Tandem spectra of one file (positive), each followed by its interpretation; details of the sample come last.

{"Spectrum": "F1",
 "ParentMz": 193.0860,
 "msms": [[91.055, 100, "C7H7+"], [105.070, 35, "C8H9+ (loss of C3H4O3)"], [133.065, 30, "C9H9O+ (loss of C2H4O2)"], [115.054, 7, "C9H7+ (loss of C2H6O3)"], [79.055, 5, "C6H7+"]]}
Annotation: C11H13O3+; most likely C11H12O3 as [M+H]+. No structure assigned.

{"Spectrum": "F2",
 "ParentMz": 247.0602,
 "msms": [[101.024, 100, "C4H5O3+"], [229.050, 82, "C13H9O4+ (loss of H2O)"], [68.998, 64, "C3HO2+"], [147.044, 40, "C9H7O2+"], [201.056, 27], [97.029, 23, "C5H5O2+"], [57.071, 23], [141.018, 21, "C6H5O4+"], [163.039, 19, "C9H7O3+ (loss of C4H4O2)"], [53.039, 14, "C4H5+"], [91.055, 13, "C7H7+"], [219.062, 13], [191.069, 12], [81.034, 10, "C5H5O+"], [119.086, 10], [159.080, 9, "C11H11O+ (loss of C2O4)"], [145.065, 8, "C10H9O+"], [129.070, 6, "C10H9+"]]}
Annotation: C13H11O5+; most likely C13H10O5 as [M+H]+. No structure assigned.
Candidates for C13H10O5 [M+H]+, with the chance of each: 2-benzoyl-3-hydroxy-6-(hydroxymethyl)pyran-4-one, O=C(c1ccccc1)c1oc(CO)cc(=O)c1O (0.18) | Citromycin, Cc1cc(=O)c2c(o1)-c1cc(O)c(O)cc1OC2 (0.03) | not listed (0.79)

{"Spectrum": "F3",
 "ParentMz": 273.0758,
 "msms": [[189.055, 100, "C11H9O3+ (loss of C4H4O2)"], [181.065, 37, "C13H9O+ (loss of C2H4O4)"], [153.070, 27, "C12H9+"], [217.086, 11, "C13H13O3+ (loss of C2O2)"], [242.056, 11], [143.086, 10, "C11H11+"], [91.055, 10, "C7H7+"], [171.080, 8, "C12H11O+"], [175.075, 7, "C11H11O2+ (loss of C4H2O3)"], [67.055, 7, "C5H7+"]]}
Annotation: Best ion formula, uncertain: C15H13O5+.

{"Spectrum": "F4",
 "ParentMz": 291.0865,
 "msms": [[189.091, 100, "C12H13O2+"], [163.039, 64, "C9H7O3+"], [93.034, 46, "C6H5O+"], [147.044, 40, "C9H7O2+"], [159.092, 38], [185.057, 36], [151.039, 36, "C8H7O3+"], [128.062, 30, "C10H8+•"], [276.077, 29], [145.028, 25, "C9H5O2+"], [232.095, 18], [219.080, 18], [124.052, 16, "C7H8O2+•"], [132.081, 13], [215.070, 10, "C13H11O3+ (loss of C2H4O3)"], [121.028, 10, "C7H5O2+"], [139.040, 9, "C7H7O3+"], [195.045, 8], [109.028, 6, "C6H5O2+"], [83.049, 6, "C5H7O+"]]}
Annotation: Best ion formula, uncertain: C15H15O6+. This ion alone may not settle the call.

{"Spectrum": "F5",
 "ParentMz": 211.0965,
 "msms": [[167.070, 100, "C9H11O3+ (loss of C2H4O)"], [91.055, 64, "C7H7+"], [193.086, 17, "C11H13O3+ (loss of H2O)"], [133.101, 14, "C10H13+ (loss of CH2O4)"], [165.054, 12, "C9H9O3+ (loss of C2H6O)"], [105.070, 12, "C8H9+"], [79.055, 12, "C6H7+"], [57.034, 9, "C3H5O+"], [175.112, 8], [71.050, 6, "C4H7O+"], [123.026, 6]]}
Annotation: [M+H]+ of C11H14O4; best candidate, uncertain: Sinapyl alcohol, COc1cc(C=CCO)cc(OC)c1O.
Candidates for C11H14O4 [M+H]+, with the chance of each: Sinapyl alcohol, COc1cc(C=CCO)cc(OC)c1O (0.57) | not listed (0.43)

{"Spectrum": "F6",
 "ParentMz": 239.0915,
 "msms": [[239.092, 100, "C12H15O5+ precursor"], [83.013, 48, "C4H3O2+"], [69.071, 26, "C5H9+"], [169.013, 25, "C7H5O5+ (loss of C5H10)"], [139.076, 5, "C8H11O2+"]]}
Annotation: Best ion formula, uncertain: C12H15O5+. This ion alone may not settle the call.

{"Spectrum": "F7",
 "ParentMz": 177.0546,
 "msms": [[106.042, 100, "C7H6O+•"], [162.031, 33, "C9H6O3+•"], [158.060, 22], [135.117, 11], [81.070, 9], [133.101, 9], [77.039, 9, "C6H5+"]]}
Annotation: Best ion formula, uncertain: C10H9O3+.
Candidates for C10H8O3 [M+H]+, with the chance of each: 4,6-dimethoxy-2,3-didehydro-1-benzofuran, COc1cc(OC)c2c#coc2c1 (0.10) | 6-methoxy-4H-chromen-4-one, COc1ccc2occc(=O)c2c1 (0.06) | 7-methoxy-1-benzopyran-4-one, COc1ccc2c(=O)ccoc2c1 (0.05) | not listed (0.79)

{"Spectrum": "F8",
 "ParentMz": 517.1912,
 "msms": [[331.118, 100], [343.117, 78], [283.096, 64, "C17H15O4+"], [415.138, 61, "C22H23O8+"], [325.107, 40], [319.119, 36], [235.097, 34, "C13H15O4+"], [409.127, 28], [241.086, 28, "C15H13O3+"], [255.102, 25, "C16H15O3+"], [57.034, 23, "C3H5O+"], [97.029, 19, "C5H5O2+"], [201.054, 18, "C12H9O3+"], [285.111, 17], [365.123, 15, "C18H21O8+"], [227.107, 13, "C15H15O2+"], [217.049, 12, "C12H9O4+"], [185.060, 10, "C12H9O2+"], [213.055, 10, "C13H9O3+"], [161.060, 10, "C10H9O2+"], [253.086, 9, "C16H13O3+"], [259.061, 8, "C14H11O5+"]]}
Annotation: Best ion formula, uncertain: C23H33O13+. This ion alone may not settle the call.

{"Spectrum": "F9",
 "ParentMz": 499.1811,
 "msms": [[403.139, 100, "C21H23O8+ (loss of C2H8O4)"], [385.128, 97, "C21H21O7+"], [325.106, 41], [217.086, 39, "C13H13O3+"], [243.066, 30, "C14H11O4+"], [255.102, 20, "C16H15O3+"], [229.050, 20, "C13H9O4+"], [81.034, 20, "C5H5O+"], [215.070, 20, "C13H11O3+"], [57.034, 20, "C3H5O+"], [361.131, 18], [201.055, 18, "C12H9O3+"], [269.081, 17, "C16H13O4+"], [97.029, 14, "C5H5O2+"], [329.101, 14], [339.123, 13, "C20H19O5+"], [223.097, 12, "C12H15O4+"], [281.080, 12], [121.029, 12, "C7H5O2+"], [277.107, 11, "C15H17O5+"], [285.111, 11, "C17H17O4+"], [233.154, 10, "C15H21O2+"]]}
Annotation: Best ion formula, uncertain: C23H31O12+.

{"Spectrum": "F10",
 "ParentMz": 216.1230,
 "msms": [[128.034, 100, "C5H6NO3+ (loss of C5H12O)"], [100.040, 89, "C4H6NO2+"], [170.118, 44, "C9H16NO2+ (loss of CH2O2)"], [88.113, 16, "C5H14N+"], [146.045, 14, "C5H8NO4+ (loss of C5H10)"]]}
Annotation: C10H18NO4+; most likely C10H17NO4 as [M+H]+. No structure assigned.

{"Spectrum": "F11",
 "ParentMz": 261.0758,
 "msms": [[187.076, 100, "C12H11O2+ (loss of C2H2O3)"], [141.070, 52, "C11H9+"], [157.064, 37, "C11H9O+"], [91.055, 29, "C7H7+"], [121.029, 28, "C7H5O2+"], [65.039, 22, "C5H5+"], [128.062, 17, "C10H8+•"], [152.062, 12, "C12H8+•"], [177.043, 9], [79.055, 6, "C6H7+"], [111.045, 5, "C6H7O2+"]]}
Annotation: Best ion formula, uncertain: C14H13O5+.

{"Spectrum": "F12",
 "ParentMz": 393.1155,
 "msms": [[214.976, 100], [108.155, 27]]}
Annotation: Best ion formula, uncertain: C17H22NaO9+. This ion alone may not settle the call. Some main peaks are unassigned, so the spectrum may be mixed.

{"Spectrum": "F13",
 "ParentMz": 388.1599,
 "msms": [[127.039, 100, "C6H7O3+"], [109.029, 41, "C6H5O2+"], [81.034, 33, "C5H5O+"], [99.045, 24, "C5H7O2+"], [61.029, 7, "C2H5O2+"]]}
Annotation: Best ion formula, uncertain: C17H26NO9+.
Candidates for C17H22O9 [M+NH4]+, with the chance of each: COc1ccc(OC2OC(CO)C(O)C(OC(C)=O)C2OC(C)=O)cc1 (0.09) | COc1ccc(OC2OC(COC(C)=O)C(O)C(OC(C)=O)C2O)cc1 (0.06) | not listed (0.85)

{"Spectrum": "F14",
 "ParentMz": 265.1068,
 "msms": [[219.102, 100, "C13H15O3+ (loss of CH2O2)"], [163.039, 21, "C9H7O3+"], [214.062, 8], [57.034, 7, "C3H5O+"], [91.055, 6, "C7H7+"]]}
Annotation: Best ion formula, uncertain: C14H17O5+.

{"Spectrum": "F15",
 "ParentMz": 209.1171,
 "msms": [[149.060, 100, "C9H9O2+ (loss of C3H8O)"], [91.055, 59, "C7H7+"], [67.055, 33, "C5H7+"], [107.050, 31, "C7H7O+"], [181.086, 27, "C10H13O3+ (loss of C2H4)"], [135.080, 27, "C9H11O+ (loss of C3H6O2)"], [55.018, 26, "C3H3O+"], [171.029, 25], [151.112, 24, "C10H15O+ (loss of C2H2O2)"], [119.086, 19, "C9H11+ (loss of C3H6O3)"], [162.067, 19, "C10H10O2+•"], [117.034, 17], [125.024, 17, "C6H5O3+ (loss of C6H12)"], [85.065, 14, "C5H9O+"], [176.083, 11, "C11H12O2+•"], [131.049, 7, "C9H7O+ (loss of C3H10O2)"]]}
Annotation: Best ion formula, uncertain: C12H17O3+.

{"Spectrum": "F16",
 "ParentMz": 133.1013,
 "msms": [[105.070, 100, "C8H9+ (loss of C2H4)"], [51.950, 47], [60.230, 37]]}
Annotation: The ion is C10H13+. Possibly formed in the source.

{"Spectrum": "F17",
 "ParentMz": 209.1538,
 "msms": [[191.107, 100], [149.060, 63], [107.086, 59, "C8H11+"], [79.055, 36, "C6H7+"], [91.055, 33, "C7H7+"], [163.112, 31, "C11H15O+ (loss of C2H6O)"], [171.029, 29], [135.081, 19, "C9H11O+ (loss of C4H10O)"], [125.060, 18, "C7H9O2+ (loss of C6H12)"], [151.112, 17, "C10H15O+ (loss of C3H6O)"], [67.055, 15, "C5H7+"], [106.042, 14, "C7H6O+•"], [55.055, 13, "C4H7+"], [162.067, 11], [103.055, 11, "C8H7+"], [119.086, 11, "C9H11+ (loss of C4H10O2)"], [176.083, 8], [181.086, 7], [85.065, 6, "C5H9O+"], [131.049, 5]]}
Annotation: The ion is C13H21O2+. This ion alone may not settle the call.

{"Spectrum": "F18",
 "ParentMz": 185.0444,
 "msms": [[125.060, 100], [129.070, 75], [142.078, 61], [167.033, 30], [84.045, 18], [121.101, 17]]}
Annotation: Best ion formula, uncertain: C8H9O5+.

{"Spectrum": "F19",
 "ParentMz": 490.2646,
 "msms": [[85.029, 100, "C4H5O2+"], [95.086, 67, "C7H11+"], [127.039, 44, "C6H7O3+"], [189.146, 35]]}
Annotation: Best ion formula, uncertain: C23H40NO10+.

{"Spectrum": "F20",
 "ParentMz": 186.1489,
 "msms": [[71.050, 100, "C4H7O+"], [88.113, 95, "C5H14N+ (loss of C5H6O2)"], [172.032, 9], [145.101, 9]]}
Annotation: C10H20NO2+; most likely C10H19NO2 as [M+H]+. No structure assigned.

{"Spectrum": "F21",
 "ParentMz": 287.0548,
 "msms": [[161.023, 100, "C9H5O3+"], [135.044, 81, "C8H7O2+"], [259.060, 74, "C14H11O5+ (loss of CO)"], [201.164, 31], [145.101, 23], [188.047, 19, "C11H8O3+•"], [147.117, 15], [133.101, 13], [89.039, 13, "C7H5+"], [170.037, 13, "C11H6O2+•"], [200.047, 10, "C12H8O3+•"], [229.049, 9, "C13H9O4+ (loss of C2H2O2)"], [179.033, 8]]}
Annotation: Best ion formula, uncertain: C15H11O6+.

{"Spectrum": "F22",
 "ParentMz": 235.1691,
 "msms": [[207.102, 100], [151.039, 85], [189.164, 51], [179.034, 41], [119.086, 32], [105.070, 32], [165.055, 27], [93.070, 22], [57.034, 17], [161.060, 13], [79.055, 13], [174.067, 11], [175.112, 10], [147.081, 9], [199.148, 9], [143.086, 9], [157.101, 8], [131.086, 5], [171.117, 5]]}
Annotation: Best ion formula, uncertain: C15H23O2+. Some main peaks are unassigned, so the spectrum may be mixed.
